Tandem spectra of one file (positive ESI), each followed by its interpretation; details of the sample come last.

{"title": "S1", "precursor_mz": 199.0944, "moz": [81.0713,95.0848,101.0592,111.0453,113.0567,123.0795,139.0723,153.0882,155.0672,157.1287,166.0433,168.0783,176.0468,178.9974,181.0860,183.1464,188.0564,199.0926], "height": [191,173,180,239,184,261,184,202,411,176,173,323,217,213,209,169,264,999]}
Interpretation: Ion formula probably C8H16NaO4+. It comes off at 167 s.

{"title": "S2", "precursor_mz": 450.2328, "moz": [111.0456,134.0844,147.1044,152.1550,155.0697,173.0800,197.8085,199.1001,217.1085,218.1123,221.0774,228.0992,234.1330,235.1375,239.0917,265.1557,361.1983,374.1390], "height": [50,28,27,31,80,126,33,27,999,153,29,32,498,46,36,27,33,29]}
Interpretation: The ion is C20H36NO10+. This ion alone may not settle the call. It comes off at 170 s.

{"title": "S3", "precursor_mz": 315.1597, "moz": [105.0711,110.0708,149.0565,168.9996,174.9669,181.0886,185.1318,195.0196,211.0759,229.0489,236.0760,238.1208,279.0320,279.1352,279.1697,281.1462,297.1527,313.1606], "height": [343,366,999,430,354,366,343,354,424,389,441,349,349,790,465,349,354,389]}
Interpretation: Ion formula probably C19H23O4+. Some main peaks are unassigned, so the spectrum may be mixed. It comes off at 165 s.

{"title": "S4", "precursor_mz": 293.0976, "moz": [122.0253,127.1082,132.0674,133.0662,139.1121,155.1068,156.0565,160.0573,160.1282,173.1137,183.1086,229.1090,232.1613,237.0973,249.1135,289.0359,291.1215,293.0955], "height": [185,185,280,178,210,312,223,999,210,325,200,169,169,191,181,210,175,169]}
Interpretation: Ion formula probably C10H17N2O8+. It comes off at 169 s.

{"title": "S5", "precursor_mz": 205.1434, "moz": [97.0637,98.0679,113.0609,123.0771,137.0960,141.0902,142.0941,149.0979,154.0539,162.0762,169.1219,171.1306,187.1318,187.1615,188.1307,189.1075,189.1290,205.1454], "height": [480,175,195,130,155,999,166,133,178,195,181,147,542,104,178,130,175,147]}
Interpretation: The ion is C10H21O4+. This scan alone may not settle the call. It comes off at 170 s.

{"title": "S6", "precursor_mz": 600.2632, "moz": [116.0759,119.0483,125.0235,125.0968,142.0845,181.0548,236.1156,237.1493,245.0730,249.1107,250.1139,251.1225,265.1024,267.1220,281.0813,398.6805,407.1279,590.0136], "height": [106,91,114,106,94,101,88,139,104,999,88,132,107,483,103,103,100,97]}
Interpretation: Ion formula probably C28H42NO13+. It comes off at 163 s.

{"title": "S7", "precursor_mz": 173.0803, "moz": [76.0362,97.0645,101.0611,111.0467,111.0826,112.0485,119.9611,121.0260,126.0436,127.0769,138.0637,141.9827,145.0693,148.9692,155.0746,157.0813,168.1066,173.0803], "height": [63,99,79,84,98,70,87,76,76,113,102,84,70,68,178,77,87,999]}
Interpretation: Ion formula probably C8H13O4+. This scan alone may not settle the call. It comes off at 164 s.

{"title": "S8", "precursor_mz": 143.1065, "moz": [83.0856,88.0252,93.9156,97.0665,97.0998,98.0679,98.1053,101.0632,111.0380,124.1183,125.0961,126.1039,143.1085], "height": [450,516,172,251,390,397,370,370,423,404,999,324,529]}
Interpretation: Neutral losses: H2O to 125.0961, CH2O2 to 97.0998, C2H4O2 to 83.0856. By mass alone: 125.0961 C8H13O+, 83.0856 C6H11+. No confident formula. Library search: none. It comes off at 170 s.

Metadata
Species: Homo sapiens
Acquired on: maXis
This injection: clinical group: psoriasis; extract: ethanol-water (1:1); method: C18 reverse phase, ESI positive, maXis; material: skin swab
Title: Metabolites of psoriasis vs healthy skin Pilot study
